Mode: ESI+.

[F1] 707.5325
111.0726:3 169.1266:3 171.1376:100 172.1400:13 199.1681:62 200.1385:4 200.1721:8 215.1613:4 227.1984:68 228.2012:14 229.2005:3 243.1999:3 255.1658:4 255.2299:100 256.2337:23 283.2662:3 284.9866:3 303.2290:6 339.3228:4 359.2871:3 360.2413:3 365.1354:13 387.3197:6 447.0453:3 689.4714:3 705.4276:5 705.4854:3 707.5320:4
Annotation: Ion formula probably C38H75O11+. (p = 0.54). It comes off at 8.6 min.
Chance of each structure for C38H74O11 [M+H]+: CCCCCCCCCCCCCC(=O)OCCOCCOCCOCCOCCOCCOCCOCCOC(=O)CCCCCCC (in silico) (0.14); none of these (0.86)
Assigned peaks: m/z 171.1376 C10H19O2+; m/z 199.1681 C12H23O2+; m/z 227.1984 C14H27O2+; m/z 255.2299 C16H31O2+; m/z 303.2290 C20H31O2+; m/z 339.3228 C22H43O2+; m/z 707.5320 C38H75O11+ precursor

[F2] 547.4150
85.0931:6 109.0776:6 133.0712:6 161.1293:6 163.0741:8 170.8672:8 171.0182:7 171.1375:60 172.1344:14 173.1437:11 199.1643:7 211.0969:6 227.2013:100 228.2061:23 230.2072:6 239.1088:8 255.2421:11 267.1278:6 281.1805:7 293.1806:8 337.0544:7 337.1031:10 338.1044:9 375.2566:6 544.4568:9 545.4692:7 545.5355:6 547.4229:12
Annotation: [M+H]+ of C30H58O8; a weak lead is CCCCCCCCCCCC(=O)OCCOCCOCCOCCOCCOC(=O)CCCCCCC or something close to it. A better scan would help confirm this. (p = 0.63). It comes off at 8.3 min.
Chance of each structure for C30H58O8 [M+H]+: CCCCCCCCCCCC(=O)OCCOCCOCCOCCOCCOC(=O)CCCCCCC (0.63); CCCCCCCCCCCC(=O)OCCOCCOCCOCCOCCOC(=O)C(CC)CCCC (0.08); none of these (0.29)
Assigned peaks: m/z 163.0741 C10H11O2+; m/z 171.1375 C10H19O2+; m/z 211.0969 C11H15O4+; m/z 227.2013 C14H27O2+; m/z 547.4229 C30H59O8+ precursor

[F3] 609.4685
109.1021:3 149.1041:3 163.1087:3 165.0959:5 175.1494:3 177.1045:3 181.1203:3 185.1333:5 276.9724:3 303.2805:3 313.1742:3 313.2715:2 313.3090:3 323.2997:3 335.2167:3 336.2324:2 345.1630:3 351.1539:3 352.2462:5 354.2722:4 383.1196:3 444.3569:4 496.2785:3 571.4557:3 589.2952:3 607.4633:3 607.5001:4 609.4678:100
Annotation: Ion formula probably C34H66NaO7+. This ion alone may not settle the call. It comes off at 9.6 min.

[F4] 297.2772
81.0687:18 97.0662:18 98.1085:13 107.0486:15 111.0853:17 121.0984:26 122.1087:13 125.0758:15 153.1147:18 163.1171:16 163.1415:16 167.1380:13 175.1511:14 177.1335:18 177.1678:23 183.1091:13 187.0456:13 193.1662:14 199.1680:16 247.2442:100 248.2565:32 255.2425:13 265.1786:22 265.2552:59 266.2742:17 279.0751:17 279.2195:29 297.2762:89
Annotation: Tentatively the lipid FA 18:1 methyl ester (C19H36O2, [M+H]+). Much of the strong signal is not assigned to this ion. It comes off at 8.6 min.

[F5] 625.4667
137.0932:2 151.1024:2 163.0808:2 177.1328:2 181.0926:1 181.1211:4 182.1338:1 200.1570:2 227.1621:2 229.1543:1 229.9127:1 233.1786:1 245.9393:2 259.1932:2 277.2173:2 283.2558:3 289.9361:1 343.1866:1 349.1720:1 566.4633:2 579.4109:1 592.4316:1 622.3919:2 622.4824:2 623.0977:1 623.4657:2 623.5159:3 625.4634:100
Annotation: Ion formula C34H66NaO8+; adduct and structure open. This ion alone may not settle the call. It comes off at 9.2 min.

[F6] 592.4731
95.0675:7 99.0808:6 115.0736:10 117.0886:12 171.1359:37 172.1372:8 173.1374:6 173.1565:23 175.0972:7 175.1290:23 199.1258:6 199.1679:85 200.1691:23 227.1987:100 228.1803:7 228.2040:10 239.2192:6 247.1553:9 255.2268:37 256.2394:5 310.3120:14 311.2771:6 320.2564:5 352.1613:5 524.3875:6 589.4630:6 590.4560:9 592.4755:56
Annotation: Ion C32H66NO8+, likely [M+NH4]+ of C32H62O8; structure open. A better scan would help confirm this. (p = 0.84). It comes off at 8.7 min.
Chance of each structure for C32H62O8 [M+NH4]+: CCCCCCCCCCCCCC(=O)OCCOCCOCCOCCOCCOC(=O)CCCCCCC (in silico) (0.16); CCCCCCCCCCCC(=O)OCCOCCOCCOCCOCCOC(=O)CCCCCCCCC (0.03); none of these (0.81)
Assigned peaks: m/z 99.0808 C6H11O+; m/z 115.0736 C6H11O2+; m/z 171.1359 C10H19O2+; m/z 175.0972 C8H15O4+; m/z 199.1679 C12H23O2+; m/z 227.1987 C14H27O2+; m/z 247.1553 C12H23O5+; m/z 310.3120 C20H40NO+; m/z 320.2564 C20H34NO2+; m/z 592.4755 C32H66NO8+ precursor

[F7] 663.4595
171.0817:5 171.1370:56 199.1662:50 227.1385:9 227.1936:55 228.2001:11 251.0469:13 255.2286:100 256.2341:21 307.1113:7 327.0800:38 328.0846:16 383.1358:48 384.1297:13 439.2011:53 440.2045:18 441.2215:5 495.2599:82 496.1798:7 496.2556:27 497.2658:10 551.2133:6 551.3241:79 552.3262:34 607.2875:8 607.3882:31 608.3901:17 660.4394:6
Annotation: Ion formula probably C42H64O4P+. A better scan would help confirm this. It comes off at 8.7 min.

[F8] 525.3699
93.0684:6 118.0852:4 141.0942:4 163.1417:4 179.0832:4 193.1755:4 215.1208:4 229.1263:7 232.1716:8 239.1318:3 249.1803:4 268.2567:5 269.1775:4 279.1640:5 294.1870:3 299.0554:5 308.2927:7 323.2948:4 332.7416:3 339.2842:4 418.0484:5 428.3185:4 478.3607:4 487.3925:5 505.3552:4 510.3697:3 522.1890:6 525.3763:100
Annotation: Ion formula probably C28H54NaO7+. This ion alone may not settle the call. It comes off at 8.4 min.

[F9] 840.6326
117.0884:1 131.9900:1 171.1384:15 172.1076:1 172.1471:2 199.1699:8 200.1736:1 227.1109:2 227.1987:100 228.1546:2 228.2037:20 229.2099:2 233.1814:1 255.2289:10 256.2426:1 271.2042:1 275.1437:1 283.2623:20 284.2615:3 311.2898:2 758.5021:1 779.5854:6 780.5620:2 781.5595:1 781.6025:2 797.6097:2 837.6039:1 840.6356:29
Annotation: [M+NH4]+ of C44H86O13; a weak lead is CCCCCCCCCCCC(=O)OCCOCCOCCOCCOCCOCCOCCOCCOCCOCCOC(=O)CCCCCCCCCCC or something close to it. (p = 0.51). It comes off at 9.0 min.
Chance of each structure for C44H86O13 [M+NH4]+: CCCCCCCCCCCC(=O)OCCOCCOCCOCCOCCOCCOCCOCCOCCOCCOC(=O)CCCCCCCCCCC (0.39); CCCCCCCCCCCCCC(=O)OCCOCCOCCOCCOCCOCCOCCOCCOCCOCCOC(=O)CCCCCCCCC (in silico) (0.07); none of these (0.54)
Assigned peaks: m/z 171.1384 C10H19O2+; m/z 199.1699 C12H23O2+; m/z 227.1987 C14H27O2+; m/z 255.2289 C16H31O2+; m/z 283.2623 C18H35O2+; m/z 779.5854 C42H83O12+ loss of C2H7NO; m/z 840.6356 C44H90NO13+ precursor

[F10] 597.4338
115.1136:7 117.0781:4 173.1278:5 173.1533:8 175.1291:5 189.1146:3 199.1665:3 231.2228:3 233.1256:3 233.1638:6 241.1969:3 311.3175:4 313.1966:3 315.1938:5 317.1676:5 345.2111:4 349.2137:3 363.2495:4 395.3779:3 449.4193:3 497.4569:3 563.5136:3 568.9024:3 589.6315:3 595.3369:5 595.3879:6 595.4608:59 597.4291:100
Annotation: Ion formula probably C32H62NaO8+. This ion alone may not settle the call. It comes off at 8.8 min.

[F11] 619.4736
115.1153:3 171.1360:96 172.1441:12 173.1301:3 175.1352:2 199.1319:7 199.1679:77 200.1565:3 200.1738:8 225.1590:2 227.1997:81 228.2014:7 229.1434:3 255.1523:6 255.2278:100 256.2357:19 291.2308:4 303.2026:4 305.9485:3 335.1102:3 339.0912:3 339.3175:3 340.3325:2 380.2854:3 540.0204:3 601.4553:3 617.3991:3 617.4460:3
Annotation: Ion formula probably C34H67O9+. This ion alone may not settle the call. (p = 0.56). It comes off at 8.7 min.
Assigned peaks: m/z 171.1360 C10H19O2+; m/z 199.1319 C11H19O3+; m/z 199.1679 C12H23O2+; m/z 227.1997 C14H27O2+

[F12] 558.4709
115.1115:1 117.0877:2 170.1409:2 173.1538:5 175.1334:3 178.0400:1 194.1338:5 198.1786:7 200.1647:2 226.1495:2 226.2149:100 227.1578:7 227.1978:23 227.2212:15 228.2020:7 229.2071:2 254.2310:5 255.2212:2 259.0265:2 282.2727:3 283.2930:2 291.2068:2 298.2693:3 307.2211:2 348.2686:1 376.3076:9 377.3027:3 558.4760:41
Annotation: Ion C32H64NO6+, likely [M+H]+ of C32H63NO6; structure open. (p = 0.87). It comes off at 8.6 min.
Chance of each structure for C32H63NO6 [M+H]+: CCCCCCCCCCCC(=O)NCCOCCOCCOCCOC(=O)CCCCCCCCCCC (in silico) (0.23); none of these (0.77)
Assigned peaks: m/z 173.1538 C10H21O2+; m/z 226.2149 C14H28NO+; m/z 227.1978 C14H27O2+; m/z 376.3076 C20H42NO5+; m/z 558.4760 C32H64NO6+ precursor

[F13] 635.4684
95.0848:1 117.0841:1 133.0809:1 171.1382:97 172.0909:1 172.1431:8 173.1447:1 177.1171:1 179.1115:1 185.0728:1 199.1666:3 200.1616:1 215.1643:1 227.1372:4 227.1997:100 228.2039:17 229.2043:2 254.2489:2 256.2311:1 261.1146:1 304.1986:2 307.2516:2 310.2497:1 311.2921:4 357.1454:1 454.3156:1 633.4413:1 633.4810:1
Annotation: [M+H]+ of C34H66O10; a weak lead is CCCCCCCCCCCC(=O)OCCOCCOCCOCCOCCOCCOCCOC(=O)CCCCCCC or something close to it. (p = 0.68). It comes off at 8.2 min.
Chance of each structure for C34H66O10 [M+H]+: CCCCCCCCCCCC(=O)OCCOCCOCCOCCOCCOCCOCCOC(=O)CCCCCCC (0.68); none of these (0.32)
Assigned peaks: m/z 171.1382 C10H19O2+; m/z 227.1997 C14H27O2+

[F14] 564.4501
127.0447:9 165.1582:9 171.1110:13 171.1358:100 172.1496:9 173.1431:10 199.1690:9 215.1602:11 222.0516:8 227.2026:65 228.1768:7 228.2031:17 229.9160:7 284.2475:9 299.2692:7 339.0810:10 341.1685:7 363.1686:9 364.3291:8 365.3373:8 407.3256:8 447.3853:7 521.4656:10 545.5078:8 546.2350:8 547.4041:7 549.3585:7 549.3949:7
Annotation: Ion formula probably C30H62NO8+. A better scan would help confirm this. It comes off at 8.3 min.

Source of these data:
Source given for the study: environmental samples
MS platform: maXis
Study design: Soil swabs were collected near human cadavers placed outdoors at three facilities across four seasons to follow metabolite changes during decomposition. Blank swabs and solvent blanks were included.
Run details: material: soil swab near human cadaver; setting: temperate forest facility; treatment: cadaver decomposition; method: reverse phase C18, positive ESI, maXis II
Study: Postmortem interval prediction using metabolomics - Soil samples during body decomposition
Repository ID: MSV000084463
